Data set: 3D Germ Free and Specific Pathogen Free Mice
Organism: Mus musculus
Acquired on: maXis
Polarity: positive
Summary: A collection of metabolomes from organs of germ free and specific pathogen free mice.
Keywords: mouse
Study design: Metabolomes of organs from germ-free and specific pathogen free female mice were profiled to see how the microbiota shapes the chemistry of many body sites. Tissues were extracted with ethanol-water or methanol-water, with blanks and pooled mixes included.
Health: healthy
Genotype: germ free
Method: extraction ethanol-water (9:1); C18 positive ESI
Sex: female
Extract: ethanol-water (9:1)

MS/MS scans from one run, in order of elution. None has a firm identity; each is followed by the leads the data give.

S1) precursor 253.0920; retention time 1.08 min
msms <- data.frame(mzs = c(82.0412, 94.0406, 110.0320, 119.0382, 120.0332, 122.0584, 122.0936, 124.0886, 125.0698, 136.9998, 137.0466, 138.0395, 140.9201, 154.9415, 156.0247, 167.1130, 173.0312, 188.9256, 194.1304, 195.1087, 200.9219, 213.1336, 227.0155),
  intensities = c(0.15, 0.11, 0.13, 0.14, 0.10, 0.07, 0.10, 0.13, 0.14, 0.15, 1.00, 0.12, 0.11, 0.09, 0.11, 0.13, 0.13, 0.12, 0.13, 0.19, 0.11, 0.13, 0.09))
Tentatively Deoxyinosine, O=c1[nH]cnc2c1ncn2C1CC(O)C(CO)O1 or a related isomer (C10H12N4O4, [M+H]+).

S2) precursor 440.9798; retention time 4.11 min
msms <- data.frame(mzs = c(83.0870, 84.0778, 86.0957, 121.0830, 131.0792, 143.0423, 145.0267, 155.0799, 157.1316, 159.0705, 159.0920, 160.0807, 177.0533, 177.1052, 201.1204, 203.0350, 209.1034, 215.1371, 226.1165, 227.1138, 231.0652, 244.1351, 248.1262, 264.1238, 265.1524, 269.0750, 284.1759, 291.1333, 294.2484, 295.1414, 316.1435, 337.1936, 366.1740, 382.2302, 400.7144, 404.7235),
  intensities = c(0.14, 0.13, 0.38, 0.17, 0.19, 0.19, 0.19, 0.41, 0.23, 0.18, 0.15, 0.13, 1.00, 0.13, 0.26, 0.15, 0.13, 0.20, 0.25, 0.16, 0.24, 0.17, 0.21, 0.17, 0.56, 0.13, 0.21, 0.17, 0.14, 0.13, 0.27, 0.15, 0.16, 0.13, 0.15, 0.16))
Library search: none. No confident formula. Small ions: 159.0920 C10H11N2+, 86.0957 C5H12N+.

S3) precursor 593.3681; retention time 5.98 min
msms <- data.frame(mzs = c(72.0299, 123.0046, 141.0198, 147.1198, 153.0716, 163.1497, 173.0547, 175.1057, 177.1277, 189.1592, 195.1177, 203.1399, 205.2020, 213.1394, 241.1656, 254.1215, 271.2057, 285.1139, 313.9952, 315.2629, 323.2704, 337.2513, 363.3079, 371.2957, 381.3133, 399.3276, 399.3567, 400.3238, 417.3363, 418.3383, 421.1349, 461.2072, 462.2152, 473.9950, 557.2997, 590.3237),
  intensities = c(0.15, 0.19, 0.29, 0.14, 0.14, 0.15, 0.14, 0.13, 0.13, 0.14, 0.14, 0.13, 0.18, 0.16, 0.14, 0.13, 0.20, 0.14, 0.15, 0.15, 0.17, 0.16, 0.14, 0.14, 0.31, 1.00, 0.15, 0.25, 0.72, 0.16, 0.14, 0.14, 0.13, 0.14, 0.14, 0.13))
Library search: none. No confident formula. Neutral losses: C6H8O6 to 417.3363. Small ions: 173.0547 C6H9N2O4+.

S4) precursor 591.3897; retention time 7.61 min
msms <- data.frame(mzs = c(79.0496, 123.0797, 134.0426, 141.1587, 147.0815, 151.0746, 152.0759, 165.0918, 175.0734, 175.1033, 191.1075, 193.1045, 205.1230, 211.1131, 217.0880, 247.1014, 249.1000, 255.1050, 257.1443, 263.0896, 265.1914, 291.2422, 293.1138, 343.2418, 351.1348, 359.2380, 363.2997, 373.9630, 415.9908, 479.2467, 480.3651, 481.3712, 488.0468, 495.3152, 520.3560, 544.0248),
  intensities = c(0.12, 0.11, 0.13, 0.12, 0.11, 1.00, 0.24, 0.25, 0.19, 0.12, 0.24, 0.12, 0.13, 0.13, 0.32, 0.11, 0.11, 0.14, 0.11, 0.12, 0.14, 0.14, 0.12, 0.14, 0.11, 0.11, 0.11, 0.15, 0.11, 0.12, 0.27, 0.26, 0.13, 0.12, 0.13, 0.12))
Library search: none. No confident formula. Small ions: 165.0918 C10H13O2+.

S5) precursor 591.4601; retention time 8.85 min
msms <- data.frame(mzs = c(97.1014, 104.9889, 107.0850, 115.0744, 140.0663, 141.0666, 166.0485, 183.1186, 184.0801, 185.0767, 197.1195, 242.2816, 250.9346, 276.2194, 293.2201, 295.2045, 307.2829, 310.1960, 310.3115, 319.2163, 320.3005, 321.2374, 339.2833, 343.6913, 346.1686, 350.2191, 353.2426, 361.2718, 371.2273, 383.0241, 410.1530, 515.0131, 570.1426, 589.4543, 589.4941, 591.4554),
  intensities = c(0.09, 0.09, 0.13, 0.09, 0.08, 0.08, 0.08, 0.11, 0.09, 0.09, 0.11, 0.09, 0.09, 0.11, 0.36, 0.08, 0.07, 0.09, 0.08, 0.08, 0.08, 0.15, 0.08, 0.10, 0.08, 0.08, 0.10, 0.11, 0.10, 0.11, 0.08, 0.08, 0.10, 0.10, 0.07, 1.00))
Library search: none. No confident formula. Small ions: 107.0850 C8H11+, 97.1014 C7H13+.
